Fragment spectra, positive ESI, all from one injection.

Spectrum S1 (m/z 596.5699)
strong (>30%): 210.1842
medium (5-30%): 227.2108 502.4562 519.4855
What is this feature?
No formula scored well. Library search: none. Retention 12.8 min.

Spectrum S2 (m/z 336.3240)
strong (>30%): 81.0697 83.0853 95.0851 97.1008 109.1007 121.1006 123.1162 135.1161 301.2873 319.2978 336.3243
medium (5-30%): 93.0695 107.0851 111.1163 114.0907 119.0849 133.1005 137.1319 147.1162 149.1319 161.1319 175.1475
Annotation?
Small ions: 149.1319 C11H17+, 137.1319 C10H17+, 135.1161 C10H15+, 133.1005 C10H13+, 123.1162 C9H15+, 121.1006 C9H13+, 119.0849 C9H11+, 114.0907 C6H12NO+, 111.1163 C8H15+, 109.1007 C8H13+, 107.0851 C8H11+, 97.1008 C7H13+, 95.0851 C7H11+, 93.0695 C7H9+, 83.0853 C6H11+, 81.0697 C6H9+. No formula scored well. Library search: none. Retention 11.9 min.

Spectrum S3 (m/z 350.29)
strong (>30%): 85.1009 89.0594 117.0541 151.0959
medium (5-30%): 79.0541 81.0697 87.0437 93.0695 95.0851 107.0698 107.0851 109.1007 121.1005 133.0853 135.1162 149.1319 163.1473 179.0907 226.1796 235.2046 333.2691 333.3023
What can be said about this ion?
Small ions: 151.0959 C6H15O4+, 149.1319 C11H17+, 135.1162 C10H15+, 133.0853 C6H13O3+, 121.1005 C9H13+, 117.0541 C5H9O3+, 109.1007 C8H13+, 107.0851 C8H11+, 107.0698 C4H11O3+, 95.0851 C7H11+, 93.0695 C7H9+, 89.0594 C4H9O2+, 87.0437 C4H7O2+, 85.1009 C6H13+, 81.0697 C6H9+, 79.0541 C6H7+. Often a marker: 133.0853 (polyethylene glycol unit), 89.0594 (polyethylene glycol unit); isomers are possible. No formula scored well. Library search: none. Retention 10.8 min.

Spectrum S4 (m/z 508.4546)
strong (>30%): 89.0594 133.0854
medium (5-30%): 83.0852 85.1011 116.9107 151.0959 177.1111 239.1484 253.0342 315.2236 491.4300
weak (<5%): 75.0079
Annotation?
Small ions: 151.0959 C6H15O4+, 133.0854 C6H13O3+, 89.0594 C4H9O2+, 85.1011 C6H13+, 83.0852 C6H11+. Often a marker: 133.0854 (polyethylene glycol unit), 89.0594 (polyethylene glycol unit); isomers are possible. No formula scored well. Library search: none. Retention 12.6 min.

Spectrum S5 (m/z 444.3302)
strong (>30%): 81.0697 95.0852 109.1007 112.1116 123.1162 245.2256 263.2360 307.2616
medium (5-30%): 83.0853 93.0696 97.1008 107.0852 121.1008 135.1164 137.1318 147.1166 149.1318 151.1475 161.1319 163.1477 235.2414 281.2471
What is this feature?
Small ions: 163.1477 C12H19+, 161.1319 C12H17+, 151.1475 C11H19+, 149.1318 C11H17+, 147.1166 C11H15+, 137.1318 C10H17+, 135.1164 C10H15+, 123.1162 C9H15+, 121.1008 C9H13+, 112.1116 C7H14N+, 109.1007 C8H13+, 107.0852 C8H11+, 97.1008 C7H13+, 95.0852 C7H11+, 93.0696 C7H9+, 83.0853 C6H11+, 81.0697 C6H9+. No formula scored well. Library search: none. Retention 11.2 min.

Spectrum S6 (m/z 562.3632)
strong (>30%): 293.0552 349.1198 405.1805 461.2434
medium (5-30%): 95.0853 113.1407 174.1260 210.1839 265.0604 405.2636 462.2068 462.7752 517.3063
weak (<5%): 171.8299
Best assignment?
Small ions: 95.0853 C7H11+. No formula scored well. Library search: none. Retention 11.5 min.

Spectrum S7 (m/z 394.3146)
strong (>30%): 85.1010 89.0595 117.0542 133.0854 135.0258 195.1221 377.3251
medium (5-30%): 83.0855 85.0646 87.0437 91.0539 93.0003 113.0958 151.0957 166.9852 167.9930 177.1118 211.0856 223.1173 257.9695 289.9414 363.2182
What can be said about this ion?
Small ions: 151.0957 C6H15O4+, 133.0854 C6H13O3+, 117.0542 C5H9O3+, 113.0958 C7H13O+, 91.0539 C7H7+, 89.0595 C4H9O2+, 87.0437 C4H7O2+, 85.1010 C6H13+, 85.0646 C5H9O+, 83.0855 C6H11+. Often a marker: 133.0854 (polyethylene glycol unit), 89.0595 (polyethylene glycol unit); isomers are possible. No formula scored well. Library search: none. Retention 10.9 min.

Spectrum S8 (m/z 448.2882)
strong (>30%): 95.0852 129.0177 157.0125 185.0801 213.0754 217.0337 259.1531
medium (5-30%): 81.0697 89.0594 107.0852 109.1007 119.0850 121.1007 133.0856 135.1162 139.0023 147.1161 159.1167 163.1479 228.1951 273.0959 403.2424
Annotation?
Small ions: 163.1479 C12H19+, 159.1167 C12H15+, 157.0125 C6H5O5+, 147.1161 C11H15+, 135.1162 C10H15+, 133.0856 C6H13O3+, 129.0177 C5H5O4+, 121.1007 C9H13+, 119.0850 C9H11+, 109.1007 C8H13+, 107.0852 C8H11+, 95.0852 C7H11+, 89.0594 C4H9O2+, 81.0697 C6H9+. Often a marker: 133.0856 (polyethylene glycol unit), 89.0594 (polyethylene glycol unit); isomers are possible. No formula scored well. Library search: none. Retention 10.8 min.

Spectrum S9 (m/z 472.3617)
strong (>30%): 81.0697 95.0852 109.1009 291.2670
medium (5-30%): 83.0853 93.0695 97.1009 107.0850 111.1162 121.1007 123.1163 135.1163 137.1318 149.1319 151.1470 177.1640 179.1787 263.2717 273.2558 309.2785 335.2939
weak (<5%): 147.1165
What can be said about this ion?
Small ions: 151.1470 C11H19+, 149.1319 C11H17+, 137.1318 C10H17+, 135.1163 C10H15+, 123.1163 C9H15+, 121.1007 C9H13+, 111.1162 C8H15+, 109.1009 C8H13+, 107.0850 C8H11+, 97.1009 C7H13+, 95.0852 C7H11+, 93.0695 C7H9+, 83.0853 C6H11+, 81.0697 C6H9+. No formula scored well. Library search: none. Retention 11.4 min.

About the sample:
Source given for the study: environmental samples
Mass spectrometer: Q Exactive
Method: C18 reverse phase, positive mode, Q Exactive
Extract: solid phase extraction (PPL), methanol
Setting: Amazon rain-forest soil
Material: soil dissolved organic matter
Study: Soil DOM
